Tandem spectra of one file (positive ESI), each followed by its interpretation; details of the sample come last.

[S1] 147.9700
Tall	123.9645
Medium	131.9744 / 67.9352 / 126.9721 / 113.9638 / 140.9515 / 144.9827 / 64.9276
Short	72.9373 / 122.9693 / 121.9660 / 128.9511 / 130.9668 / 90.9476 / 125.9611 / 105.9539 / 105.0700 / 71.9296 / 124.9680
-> Likely inorganic or metal-containing ion. (p = 0.80). RT = 7.9 min

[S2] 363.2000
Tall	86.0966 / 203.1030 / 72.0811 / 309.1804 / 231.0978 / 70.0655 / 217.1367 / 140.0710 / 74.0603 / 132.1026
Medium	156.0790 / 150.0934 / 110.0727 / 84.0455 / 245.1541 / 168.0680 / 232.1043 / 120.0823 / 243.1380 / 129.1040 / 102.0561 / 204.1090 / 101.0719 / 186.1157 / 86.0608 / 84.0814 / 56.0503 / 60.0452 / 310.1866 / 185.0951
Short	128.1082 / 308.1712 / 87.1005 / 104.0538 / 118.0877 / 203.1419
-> By mass alone: 132.1026 C6H14NO2+, 128.1082 C7H14NO+, 102.0561 C4H8NO2+, 101.0719 C4H9N2O+, 86.0966 C5H12N+, 86.0608 C4H8NO+, 84.0814 C5H10N+, 84.0455 C4H6NO+, 74.0603 C3H8NO+, 72.0811 C4H10N+, 70.0655 C4H8N+, 60.0452 C2H6NO+, 56.0503 C3H6N+. Possible markers: 86.0966 (leucine or isoleucine immonium), 84.0814 (lysine or pipecolate immonium), 84.0455 (glutamate or glutamine fragment). RT = 1.3 min

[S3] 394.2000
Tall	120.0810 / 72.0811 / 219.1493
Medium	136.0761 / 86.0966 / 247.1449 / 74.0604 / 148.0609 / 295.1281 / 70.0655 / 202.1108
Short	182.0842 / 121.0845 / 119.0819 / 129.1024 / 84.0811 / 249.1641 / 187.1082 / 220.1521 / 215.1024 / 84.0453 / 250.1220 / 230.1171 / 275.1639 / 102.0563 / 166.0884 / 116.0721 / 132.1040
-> [M+H]+ of C19H27N3O6; a weak lead is Val-Phe-Glu, CC(C)C(N)C(=O)NC(Cc1ccccc1)C(=O)NC(CCC(=O)O)C(=O)O or something close to it. (p = 0.55). RT = 1.5 min.
Chance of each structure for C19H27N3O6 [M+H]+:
  0.55 Val-Phe-Glu, CC(C)C(N)C(=O)NC(Cc1ccccc1)C(=O)NC(CCC(=O)O)C(=O)O
  0.45 other
Assigned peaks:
  70.0655 C4H8N+
  72.0811 C4H10N+
  74.0604 C3H8NO+
  84.0453 C4H6NO+
  84.0811 C5H10N+
  86.0966 C5H12N+
  119.0819 C4H11N2O2+
  120.0810 C8H10N+
  129.1024 C6H13N2O+
  136.0761 C8H10NO+
  148.0609 C5H10NO4+
  187.1082 C8H15N2O3+
  202.1108 C12H14N2O+•
  215.1024 C9H15N2O4+ (C10H13NO2 lost)
  219.1493 C13H19N2O+ (C6H9NO5 lost)
  230.1171 C14H16NO2+ (C5H12N2O4 lost)
  247.1449 C14H19N2O2+ (C5H9NO4 lost)
  250.1220 C17H16NO+ (C2H12N2O5 lost)
  275.1639 C17H23O3+ (C2H5N3O3 lost)
  295.1281 C14H19N2O5+ (C5H9NO lost)

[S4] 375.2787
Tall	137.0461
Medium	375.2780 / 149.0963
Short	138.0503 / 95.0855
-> Tentative formulas, best first: C18H39N4O2S+ 0.36. By mass alone: 95.0855 C7H11+. RT = 5.4 min

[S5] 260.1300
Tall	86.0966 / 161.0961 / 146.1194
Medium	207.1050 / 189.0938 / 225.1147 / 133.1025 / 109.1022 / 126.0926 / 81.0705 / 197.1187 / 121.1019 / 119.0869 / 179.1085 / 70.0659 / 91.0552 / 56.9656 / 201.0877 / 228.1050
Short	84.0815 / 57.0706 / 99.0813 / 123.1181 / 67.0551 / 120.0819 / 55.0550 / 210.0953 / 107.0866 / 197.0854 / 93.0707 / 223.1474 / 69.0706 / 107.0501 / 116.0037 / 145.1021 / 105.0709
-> Losses from the precursor: CH4O to 228.1050. By mass alone: 145.1021 C11H13+, 123.1181 C9H15+, 121.1019 C9H13+, 120.0819 C8H10N+, 109.1022 C8H13+, 107.0866 C8H11+, 107.0501 C7H7O+, 105.0709 C8H9+, 99.0813 C6H11O+, 93.0707 C7H9+, 91.0552 C7H7+, 86.0966 C5H12N+, 84.0815 C5H10N+, 81.0705 C6H9+, 70.0659 C4H8N+, 69.0706 C5H9+, 67.0551 C5H7+, 57.0706 C4H9+, 55.0550 C4H7+. Possible markers: 86.0966 (leucine or isoleucine immonium). RT = 2.7 min

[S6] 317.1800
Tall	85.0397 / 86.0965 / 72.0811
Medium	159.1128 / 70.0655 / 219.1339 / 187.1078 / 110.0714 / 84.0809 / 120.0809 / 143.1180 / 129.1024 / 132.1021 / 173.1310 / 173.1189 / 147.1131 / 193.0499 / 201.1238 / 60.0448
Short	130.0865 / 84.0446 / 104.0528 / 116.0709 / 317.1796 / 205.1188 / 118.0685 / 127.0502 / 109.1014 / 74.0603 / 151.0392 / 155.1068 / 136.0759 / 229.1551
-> Best ion formula, uncertain: C13H25N4O5+. (p = 0.54). RT = 2.0 min.
Assigned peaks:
  60.0448 C2H6NO+
  70.0655 C4H8N+
  72.0811 C4H10N+
  74.0603 C3H8NO+
  84.0446 C4H6NO+
  84.0809 C5H10N+
  85.0397 C3H5N2O+
  86.0965 C5H12N+
  109.1014 C8H13+
  110.0714 C5H8N3+
  116.0709 C5H10NO2+
  120.0809 C8H10N+ (C5H15N3O5 lost)
  127.0502 C5H7N2O2+ (C8H18N2O3 lost)
  129.1024 C6H13N2O+ (C7H12N2O4 lost)
  130.0865 C6H12NO2+ (C7H13N3O3 lost)
  132.1021 C6H14NO2+ (C7H11N3O3 lost)
  136.0759 C8H10NO+ (C5H15N3O4 lost)
  143.1180 C7H15N2O+ (C6H10N2O4 lost)
  147.1131 C6H15N2O2+ (C7H10N2O3 lost)
  151.0392 C8H7O3+ (C5H18N4O2 lost)
  155.1068 C9H15O2+ (C4H10N4O3 lost)
  159.1128 C7H15N2O2+ (C6H10N2O3 lost)
  173.1189 C12H15N+•
  187.1078 C8H15N2O3+ (C5H10N2O2 lost)
  201.1238 C9H17N2O3+ (C4H8N2O2 lost)
  205.1188 C8H17N2O4+ (C5H8N2O lost)
  219.1339 C9H19N2O4+ (C4H6N2O lost)
  229.1551 C11H21N2O3+ (C2H4N2O2 lost)
  317.1796 precursor

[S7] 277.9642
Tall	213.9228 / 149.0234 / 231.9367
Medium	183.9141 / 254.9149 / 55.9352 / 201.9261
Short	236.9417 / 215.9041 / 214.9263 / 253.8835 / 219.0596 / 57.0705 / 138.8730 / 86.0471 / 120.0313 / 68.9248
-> Likely inorganic or metal-containing ion. (p = 0.80). RT = 9.0 min

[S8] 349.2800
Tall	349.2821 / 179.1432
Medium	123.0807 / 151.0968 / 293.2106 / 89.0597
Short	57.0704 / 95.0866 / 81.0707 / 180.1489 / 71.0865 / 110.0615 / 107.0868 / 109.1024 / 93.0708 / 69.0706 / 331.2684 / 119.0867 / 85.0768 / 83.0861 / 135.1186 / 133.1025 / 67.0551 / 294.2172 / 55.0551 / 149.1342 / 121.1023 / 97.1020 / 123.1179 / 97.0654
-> Tentative formulas, best first: C16H37N4O4+ 0.54. Top candidate: [M+H]+ of C16H36N4O4. Assuming C16H37N4O4+: assigned ions: 331.2684 C16H35N4O3+, 179.1432 C12H19O+, 151.0968 C6H15O4+, 123.1179 C9H15+, 123.0807 C8H11O+, 121.1023 C9H13+, 119.0867 C9H11+, 109.1024 C8H13+, 97.1020 C7H13+, 97.0654 C6H9O+, 95.0866 C7H11+, 93.0708 C7H9+, 85.0768 C4H9N2+, 83.0861 C6H11+, 81.0707 C6H9+, 71.0865 C5H11+, 69.0706 C5H9+, 67.0551 C5H7+, 57.0704 C4H9+, 55.0551 C4H7+. RT = 5.7 min

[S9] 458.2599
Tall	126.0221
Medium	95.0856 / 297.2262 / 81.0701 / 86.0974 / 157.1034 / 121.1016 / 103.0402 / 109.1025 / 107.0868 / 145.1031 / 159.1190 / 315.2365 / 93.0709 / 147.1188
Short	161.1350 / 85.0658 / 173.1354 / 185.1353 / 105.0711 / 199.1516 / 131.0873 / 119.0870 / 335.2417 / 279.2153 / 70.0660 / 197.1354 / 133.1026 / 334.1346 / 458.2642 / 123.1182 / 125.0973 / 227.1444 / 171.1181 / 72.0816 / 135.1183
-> By mass alone: 171.1181 C13H15+, 125.0973 C8H13O+, 121.1016 C9H13+, 105.0711 C8H9+, 95.0856 C7H11+, 93.0709 C7H9+, 86.0974 C5H12N+, 85.0658 C5H9O+, 81.0701 C6H9+, 70.0660 C4H8N+. RT = 3.6 min

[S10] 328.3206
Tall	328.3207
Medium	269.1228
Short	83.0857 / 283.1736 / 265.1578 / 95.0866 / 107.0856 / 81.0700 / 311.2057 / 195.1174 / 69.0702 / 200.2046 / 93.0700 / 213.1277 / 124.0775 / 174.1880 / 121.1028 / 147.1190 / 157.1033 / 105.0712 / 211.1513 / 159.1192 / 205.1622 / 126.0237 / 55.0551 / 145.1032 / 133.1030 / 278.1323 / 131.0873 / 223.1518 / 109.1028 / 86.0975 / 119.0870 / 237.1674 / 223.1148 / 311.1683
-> By mass alone: 107.0856 C8H11+, 95.0866 C7H11+, 93.0700 C7H9+, 86.0975 C5H12N+, 83.0857 C6H11+, 81.0700 C6H9+, 69.0702 C5H9+, 55.0551 C4H7+. Possible markers: 86.0975 (leucine or isoleucine immonium). RT = 3.3 min

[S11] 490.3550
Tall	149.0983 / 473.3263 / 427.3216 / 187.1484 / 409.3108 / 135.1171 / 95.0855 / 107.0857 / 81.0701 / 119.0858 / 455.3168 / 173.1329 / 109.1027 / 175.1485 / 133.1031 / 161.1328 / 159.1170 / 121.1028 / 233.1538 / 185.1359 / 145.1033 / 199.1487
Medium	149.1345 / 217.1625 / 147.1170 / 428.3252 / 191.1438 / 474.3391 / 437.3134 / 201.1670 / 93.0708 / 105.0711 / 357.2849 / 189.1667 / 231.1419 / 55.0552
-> Composition C29H48NO5+; not identified further. (p = 0.96). RT = 4.4 min.
Assigned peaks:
  55.0552 C4H7+
  81.0701 C6H9+
  93.0708 C7H9+
  95.0855 C7H11+
  105.0711 C8H9+
  107.0857 C8H11+
  119.0858 C9H11+
  135.1171 C10H15+
  147.1170 C11H15+
  159.1170 C12H15+
  161.1328 C12H17+
  173.1329 C13H17+
  175.1485 C13H19+
  187.1484 C14H19+
  191.1438 C13H19O+
  199.1487 C15H19+
  233.1538 C15H21O2+
  409.3108 C28H41O2+ (CH7NO3 lost)
  427.3216 C28H43O3+ (CH5NO2 lost)
  437.3134 C25H43NO5+•
  455.3168 C29H43O4+ (H2O + NH3 lost)
  473.3263 C29H45O5+ (NH3 lost)

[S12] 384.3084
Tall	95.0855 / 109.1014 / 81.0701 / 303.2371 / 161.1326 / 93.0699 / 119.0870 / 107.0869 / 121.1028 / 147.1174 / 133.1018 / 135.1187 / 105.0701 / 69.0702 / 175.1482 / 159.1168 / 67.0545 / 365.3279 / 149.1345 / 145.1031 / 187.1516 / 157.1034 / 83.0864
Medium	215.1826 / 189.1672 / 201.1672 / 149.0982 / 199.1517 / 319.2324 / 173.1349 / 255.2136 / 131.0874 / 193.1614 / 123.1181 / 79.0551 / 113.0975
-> C22H42NO4+; most likely C22H38O4 as [M+NH4]+. No structure assigned. RT = 4.8 min

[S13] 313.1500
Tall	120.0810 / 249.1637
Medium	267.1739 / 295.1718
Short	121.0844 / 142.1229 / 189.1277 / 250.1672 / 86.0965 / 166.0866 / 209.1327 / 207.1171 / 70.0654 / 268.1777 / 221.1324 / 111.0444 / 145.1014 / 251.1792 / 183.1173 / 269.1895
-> By mass alone: 120.0810 C8H10N+, 86.0965 C5H12N+, 70.0654 C4H8N+. Possible markers: 120.0810 (phenylalanine immonium). RT = 2.5 min

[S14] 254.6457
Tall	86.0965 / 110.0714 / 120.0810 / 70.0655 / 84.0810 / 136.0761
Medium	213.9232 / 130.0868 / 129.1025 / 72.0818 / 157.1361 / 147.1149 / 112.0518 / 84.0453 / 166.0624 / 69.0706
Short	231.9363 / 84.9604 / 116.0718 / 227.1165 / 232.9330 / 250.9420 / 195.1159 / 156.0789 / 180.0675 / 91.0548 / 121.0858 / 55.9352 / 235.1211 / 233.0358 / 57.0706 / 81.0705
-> Not annotated. RT = 1.4 min

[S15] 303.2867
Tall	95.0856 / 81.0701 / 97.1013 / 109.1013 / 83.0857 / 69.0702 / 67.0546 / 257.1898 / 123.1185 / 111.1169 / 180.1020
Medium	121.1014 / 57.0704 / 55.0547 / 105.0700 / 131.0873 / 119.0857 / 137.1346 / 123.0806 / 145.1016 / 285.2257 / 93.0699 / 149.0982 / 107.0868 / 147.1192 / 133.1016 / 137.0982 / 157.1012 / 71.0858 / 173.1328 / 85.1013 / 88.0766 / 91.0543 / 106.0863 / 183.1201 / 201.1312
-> By mass alone: 97.1013 C7H13+, 95.0856 C7H11+, 93.0699 C7H9+, 91.0543 C7H7+, 88.0766 C4H10NO+, 85.1013 C6H13+, 83.0857 C6H11+, 81.0701 C6H9+, 71.0858 C5H11+, 69.0702 C5H9+, 67.0546 C5H7+, 57.0704 C4H9+, 55.0547 C4H7+. RT = 4.9 min

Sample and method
Source: Mus musculus
Acquired on: Q Exactive
Genotype: Ldlr knockout
Health: healthy
Medium: high-fat diet
Material: feces
Time: age 10.5 weeks
Method: RPLC positive mode Q Exactive
Treatment: air (control)
Dataset: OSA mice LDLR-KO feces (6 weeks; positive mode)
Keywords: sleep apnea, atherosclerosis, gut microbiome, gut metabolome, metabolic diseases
